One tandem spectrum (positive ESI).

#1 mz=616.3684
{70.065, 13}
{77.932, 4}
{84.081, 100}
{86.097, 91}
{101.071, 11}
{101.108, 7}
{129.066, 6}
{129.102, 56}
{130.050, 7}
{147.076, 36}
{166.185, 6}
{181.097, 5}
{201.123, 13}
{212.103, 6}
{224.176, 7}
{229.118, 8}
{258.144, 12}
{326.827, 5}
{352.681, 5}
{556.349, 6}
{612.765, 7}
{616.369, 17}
Fragments with one fitting formula: 147.076 C5H11N2O3+, 130.050 C5H8NO3+, 129.102 C6H13N2O+, 101.108 C5H13N2+, 101.071 C4H9N2O+, 86.097 C5H12N+, 84.081 C5H10N+, 70.065 C4H8N+. Commonly read as 86.097 (leucine or isoleucine immonium), 84.081 (lysine or pipecolate immonium), though other structures fit. No confident formula. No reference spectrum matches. It comes off at 2.0 min.

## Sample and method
Organism listed for the study: Homo sapiens
Instrument: Q Exactive
Preparation in this study: Thermo Q Exactive, C18 reversed-phase UHPLC, positive polarity data-dependent LC-MS/MS.
Product: Abbott Total Comfort
Material: baby formula
Method: C18 RP-UHPLC, positive mode, Q Exactive
Study: FOOD Project - Baby Formula
Accession: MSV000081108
